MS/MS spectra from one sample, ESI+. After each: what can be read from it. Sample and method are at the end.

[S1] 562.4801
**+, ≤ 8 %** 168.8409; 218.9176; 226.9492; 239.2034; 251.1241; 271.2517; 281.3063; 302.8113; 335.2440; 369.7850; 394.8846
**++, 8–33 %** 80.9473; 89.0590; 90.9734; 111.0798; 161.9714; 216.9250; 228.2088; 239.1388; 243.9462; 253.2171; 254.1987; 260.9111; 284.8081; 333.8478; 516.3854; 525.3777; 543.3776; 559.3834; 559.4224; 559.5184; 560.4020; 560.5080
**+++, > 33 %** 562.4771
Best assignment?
The ion is C33H65NNaO4+. This ion alone may not settle the call. Retention time: 586 s.

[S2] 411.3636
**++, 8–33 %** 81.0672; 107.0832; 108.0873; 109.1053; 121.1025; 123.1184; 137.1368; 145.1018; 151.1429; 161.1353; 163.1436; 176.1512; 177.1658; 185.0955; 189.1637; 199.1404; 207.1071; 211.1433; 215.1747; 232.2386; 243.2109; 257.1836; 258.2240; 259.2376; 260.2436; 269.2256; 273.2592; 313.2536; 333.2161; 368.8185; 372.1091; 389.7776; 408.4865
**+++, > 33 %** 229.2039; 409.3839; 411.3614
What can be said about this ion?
Low-mass fragments fit 163.1436 C7H19N2O2+, 145.1018 C11H13+. Retention time: 579 s.

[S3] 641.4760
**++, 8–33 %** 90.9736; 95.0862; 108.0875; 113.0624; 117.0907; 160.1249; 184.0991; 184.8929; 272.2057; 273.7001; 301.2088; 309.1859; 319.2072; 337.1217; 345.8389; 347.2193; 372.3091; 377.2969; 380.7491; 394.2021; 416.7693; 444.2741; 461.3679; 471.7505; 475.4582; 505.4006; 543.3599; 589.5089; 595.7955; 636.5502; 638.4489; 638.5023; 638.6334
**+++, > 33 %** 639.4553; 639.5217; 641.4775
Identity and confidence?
Ion formula probably C40H65O6+. Some main peaks are unassigned, so the spectrum may be mixed. Retention time: 572 s.

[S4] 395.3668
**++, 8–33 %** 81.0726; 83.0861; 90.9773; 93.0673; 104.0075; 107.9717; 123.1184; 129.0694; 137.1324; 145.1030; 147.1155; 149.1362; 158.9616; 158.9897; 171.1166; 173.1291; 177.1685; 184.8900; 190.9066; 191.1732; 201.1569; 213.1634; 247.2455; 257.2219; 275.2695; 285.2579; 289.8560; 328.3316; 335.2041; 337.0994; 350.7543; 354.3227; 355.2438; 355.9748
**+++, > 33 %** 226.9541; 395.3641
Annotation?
Low-mass fragments fit 171.1166 C13H15+, 137.1324 C10H17+, 129.0694 C10H9+, 83.0861 C6H11+. Retention time: 588 s.

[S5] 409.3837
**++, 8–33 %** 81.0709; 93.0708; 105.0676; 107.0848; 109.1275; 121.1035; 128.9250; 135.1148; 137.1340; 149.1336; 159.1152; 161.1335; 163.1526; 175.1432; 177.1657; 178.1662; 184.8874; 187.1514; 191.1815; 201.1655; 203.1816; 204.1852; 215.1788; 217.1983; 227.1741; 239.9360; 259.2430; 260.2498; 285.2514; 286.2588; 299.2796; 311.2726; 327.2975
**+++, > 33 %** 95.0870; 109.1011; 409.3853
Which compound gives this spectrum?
Main product ions: 215.1788 C16H23+, 161.1335 C12H17+, 109.1011 C8H13+, 93.0708 C7H9+. Ion formula probably C30H49+. Some main peaks are unassigned, so the spectrum may be mixed. Retention time: 580 s.

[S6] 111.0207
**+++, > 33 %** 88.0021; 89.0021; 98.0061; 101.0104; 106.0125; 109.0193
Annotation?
Ion formula probably C2H8O3P+. A better scan would help confirm this. Some main peaks are unassigned, so the spectrum may be mixed. Retention time: 594 s.

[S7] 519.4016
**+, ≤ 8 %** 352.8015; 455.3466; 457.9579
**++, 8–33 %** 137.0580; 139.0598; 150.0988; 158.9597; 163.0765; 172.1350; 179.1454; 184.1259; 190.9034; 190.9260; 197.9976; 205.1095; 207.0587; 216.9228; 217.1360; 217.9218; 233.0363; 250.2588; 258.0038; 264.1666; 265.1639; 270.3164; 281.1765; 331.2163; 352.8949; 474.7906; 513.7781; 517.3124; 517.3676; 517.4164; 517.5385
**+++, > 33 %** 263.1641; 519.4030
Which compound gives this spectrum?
Ion formula probably C32H55O5+. A better scan would help confirm this. Some main peaks are unassigned, so the spectrum may be mixed. Retention time: 581 s.

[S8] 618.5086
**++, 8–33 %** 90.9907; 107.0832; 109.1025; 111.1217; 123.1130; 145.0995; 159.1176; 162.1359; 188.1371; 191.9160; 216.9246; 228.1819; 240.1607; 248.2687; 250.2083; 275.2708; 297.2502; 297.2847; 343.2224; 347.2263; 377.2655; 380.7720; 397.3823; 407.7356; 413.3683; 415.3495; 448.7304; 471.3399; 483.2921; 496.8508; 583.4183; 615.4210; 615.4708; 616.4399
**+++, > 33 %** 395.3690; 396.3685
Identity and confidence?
Ion formula probably C38H68NO5+. A better scan would help confirm this. Some main peaks are unassigned, so the spectrum may be mixed. Retention time: 588 s.

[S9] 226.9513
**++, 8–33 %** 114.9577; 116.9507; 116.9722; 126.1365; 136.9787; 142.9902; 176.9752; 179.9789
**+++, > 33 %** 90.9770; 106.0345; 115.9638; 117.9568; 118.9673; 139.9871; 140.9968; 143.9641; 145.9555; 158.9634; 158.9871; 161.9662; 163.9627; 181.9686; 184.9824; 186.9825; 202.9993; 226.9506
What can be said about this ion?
Reads as inorganic or metal-containing ion. A better scan would help confirm this. Retention time: 575 s.

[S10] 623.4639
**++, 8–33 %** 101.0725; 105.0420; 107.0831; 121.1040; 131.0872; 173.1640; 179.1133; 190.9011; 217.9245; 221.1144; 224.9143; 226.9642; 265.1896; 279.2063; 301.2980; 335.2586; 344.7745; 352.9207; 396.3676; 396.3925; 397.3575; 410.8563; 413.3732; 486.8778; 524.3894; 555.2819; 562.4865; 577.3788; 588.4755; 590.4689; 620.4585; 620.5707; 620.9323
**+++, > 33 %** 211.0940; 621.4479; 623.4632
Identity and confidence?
Ion formula probably C38H64NaO5+. This ion alone may not settle the call. Some main peaks are unassigned, so the spectrum may be mixed. Retention time: 587 s.

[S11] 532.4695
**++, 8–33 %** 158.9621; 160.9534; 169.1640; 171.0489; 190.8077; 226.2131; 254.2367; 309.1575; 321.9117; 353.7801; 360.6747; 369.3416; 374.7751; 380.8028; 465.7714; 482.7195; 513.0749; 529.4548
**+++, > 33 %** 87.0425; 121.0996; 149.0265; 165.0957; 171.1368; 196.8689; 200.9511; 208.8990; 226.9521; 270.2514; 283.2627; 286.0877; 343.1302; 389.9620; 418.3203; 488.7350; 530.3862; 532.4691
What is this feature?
The ion is C32H63NNaO3+. This ion alone may not settle the call. Some main peaks are unassigned, so the spectrum may be mixed. Retention time: 587 s.

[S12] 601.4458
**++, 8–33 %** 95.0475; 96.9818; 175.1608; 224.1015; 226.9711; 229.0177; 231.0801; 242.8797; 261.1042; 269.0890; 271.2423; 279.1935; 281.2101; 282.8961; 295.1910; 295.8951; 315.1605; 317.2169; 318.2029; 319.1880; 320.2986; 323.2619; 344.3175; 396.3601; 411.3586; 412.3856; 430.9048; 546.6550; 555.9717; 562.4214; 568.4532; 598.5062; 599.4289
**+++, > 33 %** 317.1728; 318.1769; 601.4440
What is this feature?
Main product ions: 411.3586 C29H47O+, 319.1880 C19H27O4+, 317.1728 C19H25O4+, 315.1605 C19H23O4+. Ion formula probably C37H61O6+. Retention time: 582 s.

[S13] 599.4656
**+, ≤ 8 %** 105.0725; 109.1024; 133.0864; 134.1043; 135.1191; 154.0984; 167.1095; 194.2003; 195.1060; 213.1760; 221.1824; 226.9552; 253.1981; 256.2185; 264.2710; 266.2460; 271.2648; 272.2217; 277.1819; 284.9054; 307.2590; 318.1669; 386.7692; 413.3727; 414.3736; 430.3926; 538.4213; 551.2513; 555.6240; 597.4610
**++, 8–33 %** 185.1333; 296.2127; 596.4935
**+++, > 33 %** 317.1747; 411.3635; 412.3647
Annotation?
Ion formula probably C38H63O5+. A better scan would help confirm this. Retention time: 577 s.
Chance of each structure for C38H62O5 [M+H]+: CCC(CCC(C)C1CCC2C3C(=O)C=C4CC(OC(=O)CCCCCCCC(=O)O)CCC4(C)C3CCC12C)C(C)C (in silico) 0.10 | not listed 0.90

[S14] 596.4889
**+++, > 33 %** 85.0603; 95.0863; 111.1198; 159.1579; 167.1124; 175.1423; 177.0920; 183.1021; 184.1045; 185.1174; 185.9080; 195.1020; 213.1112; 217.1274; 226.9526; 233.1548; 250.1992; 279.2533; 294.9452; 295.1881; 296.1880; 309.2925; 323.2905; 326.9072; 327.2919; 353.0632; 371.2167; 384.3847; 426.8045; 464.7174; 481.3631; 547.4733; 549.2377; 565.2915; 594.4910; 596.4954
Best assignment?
Peaks explained: 295.1881 C17H27O4+, 195.1020 C11H15O3+. Ion formula probably C35H66NO6+. Some main peaks are unassigned, so the spectrum may be mixed. Retention time: 582 s.

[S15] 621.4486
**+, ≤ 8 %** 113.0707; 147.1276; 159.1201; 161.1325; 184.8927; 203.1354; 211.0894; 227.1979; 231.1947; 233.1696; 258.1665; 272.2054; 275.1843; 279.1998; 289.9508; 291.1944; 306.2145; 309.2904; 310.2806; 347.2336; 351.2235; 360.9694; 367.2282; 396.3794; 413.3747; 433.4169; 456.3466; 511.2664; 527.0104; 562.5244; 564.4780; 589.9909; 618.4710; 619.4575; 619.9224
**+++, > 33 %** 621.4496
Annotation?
Ion formula probably C38H62NaO5+. This ion alone may not settle the call. Retention time: 578 s.

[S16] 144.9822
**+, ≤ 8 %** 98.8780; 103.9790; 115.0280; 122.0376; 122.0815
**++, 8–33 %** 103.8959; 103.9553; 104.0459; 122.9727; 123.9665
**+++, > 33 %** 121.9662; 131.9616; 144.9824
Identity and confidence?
Ion formula probably C5H2N2NaS+. A better scan would help confirm this. Some main peaks are unassigned, so the spectrum may be mixed. Retention time: 596 s.

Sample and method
Source given for the study: Homo sapiens
Acquired on: maXis
Preparation in this study: Skin swabs extracted and analysed by untargeted LC-MS/MS on a maXis QTOF instrument.
Data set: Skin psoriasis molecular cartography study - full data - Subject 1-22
